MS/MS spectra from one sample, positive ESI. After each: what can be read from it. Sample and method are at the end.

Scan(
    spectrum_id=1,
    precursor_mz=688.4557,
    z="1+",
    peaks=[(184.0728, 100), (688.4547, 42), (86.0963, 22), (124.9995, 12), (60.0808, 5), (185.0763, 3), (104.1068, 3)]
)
Ion formula probably C36H67NO9P+. RT = 6.5 min CE 32.
Peaks: m/z 60.0808 C3H10N+; m/z 86.0963 C5H12N+; m/z 124.9995 C2H6O4P+; m/z 184.0728 C5H15NO4P+; m/z 688.4547 precursor

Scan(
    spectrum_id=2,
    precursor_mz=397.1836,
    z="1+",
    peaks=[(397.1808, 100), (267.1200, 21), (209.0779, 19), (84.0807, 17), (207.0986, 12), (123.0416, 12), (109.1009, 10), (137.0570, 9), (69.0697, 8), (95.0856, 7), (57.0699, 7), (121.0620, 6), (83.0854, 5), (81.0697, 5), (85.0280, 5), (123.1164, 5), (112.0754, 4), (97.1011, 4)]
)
Small ions: 109.1009 C8H13+, 97.1011 C7H13+, 95.0856 C7H11+, 85.0280 C4H5O2+, 84.0807 C5H10N+, 83.0854 C6H11+, 81.0697 C6H9+, 69.0697 C5H9+, 57.0699 C4H9+. Often a marker: 84.0807 (lysine or pipecolate immonium); isomers are possible. No confident formula. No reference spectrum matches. The spectrum may be mixed. RT = 6.5 min CE 32.

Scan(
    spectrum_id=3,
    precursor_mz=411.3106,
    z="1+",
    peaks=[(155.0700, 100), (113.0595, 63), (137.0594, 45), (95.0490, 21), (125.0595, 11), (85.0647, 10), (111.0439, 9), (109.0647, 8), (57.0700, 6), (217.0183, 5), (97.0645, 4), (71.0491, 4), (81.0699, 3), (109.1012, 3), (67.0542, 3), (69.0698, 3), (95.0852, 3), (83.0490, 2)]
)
Ion formula probably C24H43O5+. RT = 6.6 min CE 32.
Peaks: m/z 57.0700 C4H9+; m/z 85.0647 C5H9O+; m/z 95.0490 C6H7O+; m/z 109.0647 C7H9O+; m/z 111.0439 C6H7O2+; m/z 113.0595 C6H9O2+; m/z 125.0595 C7H9O2+; m/z 137.0594 C8H9O2+; m/z 155.0700 C8H11O3+

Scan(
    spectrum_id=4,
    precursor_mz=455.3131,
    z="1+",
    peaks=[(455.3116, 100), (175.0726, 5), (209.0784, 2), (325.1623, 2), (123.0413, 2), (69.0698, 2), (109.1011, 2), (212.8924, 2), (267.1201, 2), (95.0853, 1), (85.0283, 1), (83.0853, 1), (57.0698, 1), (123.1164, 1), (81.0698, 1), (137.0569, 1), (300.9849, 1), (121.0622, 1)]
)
C27H44NaO4+; most likely C27H44O4 as [M+Na]+. No structure assigned. Another ion of the same compound would help confirm this. RT = 6.5 min CE 32.
Peaks: m/z 57.0698 C4H9+; m/z 69.0698 C5H9+; m/z 81.0698 C6H9+; m/z 83.0853 C6H11+; m/z 85.0283 C4H5O2+; m/z 95.0853 C7H11+; m/z 109.1011 C8H13+; m/z 121.0622 C6H10NaO+; m/z 123.0413 C5H8NaO2+; m/z 137.0569 C6H10NaO2+; m/z 175.0726 C9H12NaO2+; m/z 209.0784 C9H14NaO4+; m/z 455.3116 precursor

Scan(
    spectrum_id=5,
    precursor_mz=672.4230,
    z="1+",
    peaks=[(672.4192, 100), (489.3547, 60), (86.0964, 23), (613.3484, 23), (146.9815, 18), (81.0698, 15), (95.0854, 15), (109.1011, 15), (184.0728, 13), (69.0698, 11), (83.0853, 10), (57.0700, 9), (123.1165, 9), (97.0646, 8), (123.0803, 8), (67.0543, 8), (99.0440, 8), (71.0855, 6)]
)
C33H64NNaO9P+; most likely C33H64NO9P as [M+Na]+. No structure assigned. RT = 6.6 min CE 32.
Peaks: m/z 57.0700 C4H9+; m/z 67.0543 C5H7+; m/z 69.0698 C5H9+; m/z 71.0855 C5H11+; m/z 81.0698 C6H9+; m/z 83.0853 C6H11+; m/z 86.0964 C5H12N+; m/z 95.0854 C7H11+; m/z 97.0646 C6H9O+; m/z 99.0440 C5H7O2+; m/z 109.1011 C8H13+; m/z 146.9815 C2H5NaO4P+; m/z 613.3484 C30H55NaO9P+ (loss of C3H9N); m/z 672.4192 precursor

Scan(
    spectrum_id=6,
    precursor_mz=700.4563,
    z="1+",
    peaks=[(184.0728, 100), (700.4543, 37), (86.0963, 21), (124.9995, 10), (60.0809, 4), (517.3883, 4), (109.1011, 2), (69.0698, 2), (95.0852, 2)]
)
Ion formula C35H68NNaO9P+; adduct and structure open. Likely class: Glycerophospholipids. A better scan would help confirm this. RT = 6.5 min CE 32.
Peaks: m/z 86.0963 C5H12N+; m/z 700.4543 precursor

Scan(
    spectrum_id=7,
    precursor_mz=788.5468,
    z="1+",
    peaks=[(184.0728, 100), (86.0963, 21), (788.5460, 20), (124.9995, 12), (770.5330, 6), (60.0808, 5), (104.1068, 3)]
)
Likely the lipid PS 36:2 (C42H78NO10P, [M+H]+). RT = 6.5 min CE 32.
Peaks: m/z 60.0808 C3H10N+; m/z 86.0963 C5H12N+; m/z 124.9995 C2H6O4P+; m/z 184.0728 C5H15NO4P+; m/z 770.5330 C42H77NO9P+ (loss of H2O); m/z 788.5460 precursor

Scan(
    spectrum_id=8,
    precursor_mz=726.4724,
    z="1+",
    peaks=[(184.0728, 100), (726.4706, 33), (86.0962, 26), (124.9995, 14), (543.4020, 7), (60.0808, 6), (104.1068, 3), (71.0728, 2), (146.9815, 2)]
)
Small ions: 86.0962 C5H12N+, 60.0808 C3H10N+. No confident formula. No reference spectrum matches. RT = 6.5 min CE 32.

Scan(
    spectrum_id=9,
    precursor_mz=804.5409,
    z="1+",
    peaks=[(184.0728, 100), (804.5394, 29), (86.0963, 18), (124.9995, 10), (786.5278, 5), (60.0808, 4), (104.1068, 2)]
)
Ion formula probably C42H79NO11P+. Another ion of the same compound would help confirm this. RT = 6.5 min CE 32.
Peaks: m/z 86.0963 C5H12N+; m/z 124.9995 C2H6O4P+; m/z 184.0728 C5H15NO4P+; m/z 786.5278 C42H77NO10P+ (loss of H2O); m/z 804.5394 precursor

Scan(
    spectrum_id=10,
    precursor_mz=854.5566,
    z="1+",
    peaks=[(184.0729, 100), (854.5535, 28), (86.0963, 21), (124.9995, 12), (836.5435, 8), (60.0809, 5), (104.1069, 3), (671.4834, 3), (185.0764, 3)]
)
Tentatively the lipid PC 38:6;O3 (C46H80NO11P, [M+H]+). RT = 6.5 min CE 32.
Peaks: m/z 60.0809 C3H10N+; m/z 86.0963 C5H12N+; m/z 124.9995 C2H6O4P+; m/z 184.0729 C5H15NO4P+; m/z 836.5435 C46H79NO10P+ (loss of H2O); m/z 854.5535 precursor

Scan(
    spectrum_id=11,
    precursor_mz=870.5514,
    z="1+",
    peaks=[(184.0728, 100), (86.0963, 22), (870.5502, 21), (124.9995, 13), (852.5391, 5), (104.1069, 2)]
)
Ion formula probably C46H81NO12P+. Likely class: Glycerophospholipids. RT = 6.5 min CE 32.
Candidates, with the chance of each: CCCCCC(O)C=CC1C(=O)CC(O)C1CCCCCCC(=O)OC(COC(=O)CCCCCCCCc1oc(CCC)c(C)c1C)COP(=O)(O)OCC[N+](C)(C)C as [M+H]+ (15%); CCCCCC(O)C=CC1C(=O)CC(O)C1CCCCCCC(=O)OCC(COP(=O)(O)OCC[N+](C)(C)C)OC(=O)CCCCCCCCc1oc(CCC)c(C)c1C as [M+H]+ (8%); CCC=CCC(C=CC1C2CC(OO2)C1CC=CCCCC(=O)OC(COC(=O)CCCCCCCC=CCCCCCCCC)COP(=O)([O-])OCC[N+](C)(C)C)OO as [M+H]+ (3%); something else (74%)
Peaks: m/z 86.0963 C5H12N+; m/z 124.9995 C2H6O4P+; m/z 184.0728 C5H15NO4P+; m/z 852.5391 C46H79NO11P+ (loss of H2O); m/z 870.5502 precursor

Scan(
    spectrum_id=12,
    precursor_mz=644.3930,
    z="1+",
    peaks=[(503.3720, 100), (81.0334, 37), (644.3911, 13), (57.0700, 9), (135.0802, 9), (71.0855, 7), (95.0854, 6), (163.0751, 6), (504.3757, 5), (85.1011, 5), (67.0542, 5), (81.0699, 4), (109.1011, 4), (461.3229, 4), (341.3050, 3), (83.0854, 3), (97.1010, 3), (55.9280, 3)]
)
Ion formula C31H60NNaO9P+; adduct and structure open. Likely class: Glycerophospholipids. A better scan would help confirm this. RT = 6.5 min CE 32.
Peaks: m/z 57.0700 C4H9+; m/z 67.0542 C5H7+; m/z 71.0855 C5H11+; m/z 81.0334 C5H5O+; m/z 81.0699 C6H9+; m/z 85.1011 C6H13+; m/z 95.0854 C7H11+; m/z 109.1011 C8H13+; m/z 135.0802 C9H11O+; m/z 163.0751 C10H11O2+; m/z 503.3720 C29H52NaO5+ (loss of C2H8NO4P); m/z 644.3911 precursor

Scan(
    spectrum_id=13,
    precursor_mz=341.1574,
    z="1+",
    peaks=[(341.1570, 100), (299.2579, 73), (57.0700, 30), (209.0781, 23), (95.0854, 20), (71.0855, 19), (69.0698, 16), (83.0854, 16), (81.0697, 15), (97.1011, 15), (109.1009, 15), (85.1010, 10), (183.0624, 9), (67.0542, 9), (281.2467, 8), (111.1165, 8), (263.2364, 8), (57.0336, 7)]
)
Ion formula probably C15H26NaO7+. The call may need more than this one scan. The spectrum may be mixed. RT = 6.5 min CE 32.
Peaks: m/z 57.0336 C3H5O+; m/z 57.0700 C4H9+; m/z 67.0542 C5H7+; m/z 69.0698 C5H9+; m/z 71.0855 C5H11+; m/z 81.0697 C6H9+; m/z 83.0854 C6H11+; m/z 85.1010 C6H13+; m/z 95.0854 C7H11+; m/z 97.1011 C7H13+; m/z 109.1009 C8H13+; m/z 111.1165 C8H15+; m/z 183.0624 C7H12NaO4+ (loss of C8H14O3); m/z 209.0781 C9H14NaO4+ (loss of C6H12O3); m/z 341.1570 precursor

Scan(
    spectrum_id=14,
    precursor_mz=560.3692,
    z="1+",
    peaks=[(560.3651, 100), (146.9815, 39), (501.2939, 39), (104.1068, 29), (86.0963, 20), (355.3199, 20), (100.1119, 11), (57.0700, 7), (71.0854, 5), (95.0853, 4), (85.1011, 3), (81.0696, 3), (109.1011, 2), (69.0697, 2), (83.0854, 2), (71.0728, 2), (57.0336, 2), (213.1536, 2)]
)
Likely the lipid LPC 19:0 (C27H56NO7P, [M+Na]+). RT = 6.5 min CE 32.
Peaks: m/z 57.0336 C3H5O+; m/z 57.0700 C4H9+; m/z 69.0697 C5H9+; m/z 71.0854 C5H11+; m/z 81.0696 C6H9+; m/z 83.0854 C6H11+; m/z 85.1011 C6H13+; m/z 86.0963 C5H12N+; m/z 95.0853 C7H11+; m/z 100.1119 C6H14N+; m/z 104.1068 C5H14NO+; m/z 109.1011 C8H13+; m/z 146.9815 C2H5NaO4P+; m/z 355.3199 C22H43O3+; m/z 501.2939 C24H47NaO7P+ (loss of C3H9N); m/z 560.3651 precursor

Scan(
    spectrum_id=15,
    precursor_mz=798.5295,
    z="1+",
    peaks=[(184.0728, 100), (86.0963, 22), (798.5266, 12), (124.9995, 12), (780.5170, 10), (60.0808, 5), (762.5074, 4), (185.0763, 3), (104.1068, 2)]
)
Precursor loses H2O to 780.5170. Small ions: 86.0963 C5H12N+. No confident formula. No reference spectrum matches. RT = 6.5 min CE 32.

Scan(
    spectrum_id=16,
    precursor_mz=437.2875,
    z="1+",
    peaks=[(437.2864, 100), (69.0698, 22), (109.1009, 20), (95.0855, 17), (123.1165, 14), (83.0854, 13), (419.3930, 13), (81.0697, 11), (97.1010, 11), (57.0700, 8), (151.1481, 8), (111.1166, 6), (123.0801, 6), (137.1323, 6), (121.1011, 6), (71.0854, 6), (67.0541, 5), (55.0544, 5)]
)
Tentative formulas, best first: C25H41O6+ (score 0.52, explains 90%); C23H42NaO6+ (score 0.27, explains 94%); C20H41N2O8+ (score 0.13, explains 90%). Assuming C25H41O6+: fragments: 151.1481 C11H19+, 137.1323 C10H17+, 111.1166 C8H15+, 109.1009 C8H13+, 97.1010 C7H13+, 95.0855 C7H11+, 83.0854 C6H11+, 81.0697 C6H9+, 71.0854 C5H11+, 69.0698 C5H9+, 67.0541 C5H7+, 57.0700 C4H9+, 55.0544 C4H7+. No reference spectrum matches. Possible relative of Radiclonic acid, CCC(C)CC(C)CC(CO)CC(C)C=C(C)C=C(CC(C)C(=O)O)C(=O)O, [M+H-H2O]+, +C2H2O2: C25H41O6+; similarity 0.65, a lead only. The spectrum may be mixed. RT = 6.6 min CE 32.

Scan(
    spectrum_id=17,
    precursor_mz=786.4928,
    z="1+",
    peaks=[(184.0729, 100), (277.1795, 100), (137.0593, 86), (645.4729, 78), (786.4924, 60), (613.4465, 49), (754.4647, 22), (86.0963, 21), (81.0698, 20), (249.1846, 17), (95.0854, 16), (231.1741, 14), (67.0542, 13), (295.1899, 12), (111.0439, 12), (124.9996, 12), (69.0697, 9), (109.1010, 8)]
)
Precursor loses CH4O to 754.4647, C2H8NO4P to 645.4729. Small ions: 109.1010 C8H13+, 95.0854 C7H11+, 86.0963 C5H12N+, 81.0698 C6H9+, 69.0697 C5H9+, 67.0542 C5H7+. No confident formula. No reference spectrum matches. RT = 6.5 min CE 32.

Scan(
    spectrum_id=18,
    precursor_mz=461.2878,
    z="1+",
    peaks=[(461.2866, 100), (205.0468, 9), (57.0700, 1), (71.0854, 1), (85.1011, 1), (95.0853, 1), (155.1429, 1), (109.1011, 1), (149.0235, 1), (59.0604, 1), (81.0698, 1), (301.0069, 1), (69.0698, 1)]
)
C25H42NaO6+; most likely C25H42O6 as [M+Na]+. No structure assigned. RT = 6.6 min CE 32.
Peaks: m/z 57.0700 C4H9+; m/z 69.0698 C5H9+; m/z 71.0854 C5H11+; m/z 81.0698 C6H9+; m/z 85.1011 C6H13+; m/z 95.0853 C7H11+; m/z 109.1011 C8H13+; m/z 149.0235 C8H5O3+; m/z 155.1429 C10H19O+; m/z 205.0468 C9H10NaO4+; m/z 461.2866 precursor

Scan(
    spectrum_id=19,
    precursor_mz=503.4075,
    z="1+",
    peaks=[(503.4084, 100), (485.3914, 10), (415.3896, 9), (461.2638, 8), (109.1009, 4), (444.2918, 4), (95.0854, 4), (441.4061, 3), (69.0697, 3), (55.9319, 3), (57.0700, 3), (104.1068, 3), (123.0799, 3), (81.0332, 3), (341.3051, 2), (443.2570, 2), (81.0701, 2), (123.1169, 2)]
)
Small ions: 109.1009 C8H13+, 104.1068 C5H14NO+, 95.0854 C7H11+, 81.0701 C6H9+, 69.0697 C5H9+, 57.0700 C4H9+. Often a marker: 104.1068 (choline); isomers are possible. No confident formula. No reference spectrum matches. RT = 6.6 min CE 32.

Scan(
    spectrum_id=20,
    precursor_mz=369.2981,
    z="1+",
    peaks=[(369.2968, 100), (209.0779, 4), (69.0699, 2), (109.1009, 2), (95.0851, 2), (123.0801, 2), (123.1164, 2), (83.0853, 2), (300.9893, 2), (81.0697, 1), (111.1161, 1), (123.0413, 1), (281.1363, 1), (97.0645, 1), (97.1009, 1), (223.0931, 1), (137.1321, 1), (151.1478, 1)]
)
Small ions: 151.1478 C11H19+, 137.1321 C10H17+, 111.1161 C8H15+, 109.1009 C8H13+, 97.1009 C7H13+, 95.0851 C7H11+, 83.0853 C6H11+, 81.0697 C6H9+, 69.0699 C5H9+. No confident formula. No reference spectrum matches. The spectrum may be mixed. RT = 6.6 min CE 32.

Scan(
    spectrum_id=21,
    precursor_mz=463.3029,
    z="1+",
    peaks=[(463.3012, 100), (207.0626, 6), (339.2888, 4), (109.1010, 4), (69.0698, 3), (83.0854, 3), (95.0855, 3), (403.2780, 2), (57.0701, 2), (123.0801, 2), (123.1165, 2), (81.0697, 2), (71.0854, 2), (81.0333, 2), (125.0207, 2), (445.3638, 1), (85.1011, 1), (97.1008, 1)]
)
Small ions: 109.1010 C8H13+, 97.1008 C7H13+, 95.0855 C7H11+, 85.1011 C6H13+, 83.0854 C6H11+, 81.0697 C6H9+, 71.0854 C5H11+, 69.0698 C5H9+, 57.0701 C4H9+. No confident formula. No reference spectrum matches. RT = 6.5 min CE 32.

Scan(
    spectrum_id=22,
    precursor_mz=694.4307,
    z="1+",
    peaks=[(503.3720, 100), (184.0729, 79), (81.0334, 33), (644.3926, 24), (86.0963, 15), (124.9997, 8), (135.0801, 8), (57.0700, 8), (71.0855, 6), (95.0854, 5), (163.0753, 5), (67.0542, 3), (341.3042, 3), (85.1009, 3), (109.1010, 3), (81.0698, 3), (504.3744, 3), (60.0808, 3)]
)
Small ions: 86.0963 C5H12N+, 71.0855 C5H11+, 57.0700 C4H9+. Tentative formulas, best first: C34H65NO11P+ (score 0.28, explains 100%). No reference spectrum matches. RT = 6.5 min CE 32.

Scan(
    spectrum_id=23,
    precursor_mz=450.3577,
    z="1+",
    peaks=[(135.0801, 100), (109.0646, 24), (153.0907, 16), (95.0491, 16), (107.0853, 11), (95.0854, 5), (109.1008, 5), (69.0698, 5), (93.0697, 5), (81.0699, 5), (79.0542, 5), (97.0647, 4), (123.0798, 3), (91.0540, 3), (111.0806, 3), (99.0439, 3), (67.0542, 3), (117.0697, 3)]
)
C27H48NO4+; most likely C27H44O4 as [M+NH4]+. No structure assigned. RT = 6.5 min CE 32.
Peaks: m/z 69.0698 C5H9+; m/z 79.0542 C6H7+; m/z 81.0699 C6H9+; m/z 93.0697 C7H9+; m/z 95.0491 C6H7O+; m/z 95.0854 C7H11+; m/z 97.0647 C6H9O+; m/z 107.0853 C8H11+; m/z 109.0646 C7H9O+; m/z 109.1008 C8H13+; m/z 135.0801 C9H11O+; m/z 153.0907 C9H13O2+

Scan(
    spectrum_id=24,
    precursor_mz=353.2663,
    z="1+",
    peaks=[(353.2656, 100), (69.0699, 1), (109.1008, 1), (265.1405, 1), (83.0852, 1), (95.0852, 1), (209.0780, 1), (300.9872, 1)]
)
Likely the lipid MG 16:0 (C19H38O4, [M+Na]+). Another ion of the same compound would help confirm this. RT = 6.5 min CE 32.
Peaks: m/z 69.0699 C5H9+; m/z 83.0852 C6H11+; m/z 95.0852 C7H11+; m/z 109.1008 C8H13+; m/z 353.2656 precursor

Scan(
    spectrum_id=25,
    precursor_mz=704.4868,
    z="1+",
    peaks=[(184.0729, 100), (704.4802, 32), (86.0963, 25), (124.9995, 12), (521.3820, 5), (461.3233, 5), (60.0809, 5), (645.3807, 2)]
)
Tentative formulas, best first: C37H71NO9P+ (score 0.59, explains 89%). The first would be C37H70NO9P as [M+H]+. Assuming C37H71NO9P+: assigned ions: 521.3820 C31H53O6+, 184.0729 C5H15NO4P+, 124.9995 C2H6O4P+, 86.0963 C5H12N+, 60.0809 C3H10N+. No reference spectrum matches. RT = 6.5 min CE 32.

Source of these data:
Species: Mus musculus
Mass spectrometer: Thermo Q Exactive HF hybrid Orbitrap
Sample: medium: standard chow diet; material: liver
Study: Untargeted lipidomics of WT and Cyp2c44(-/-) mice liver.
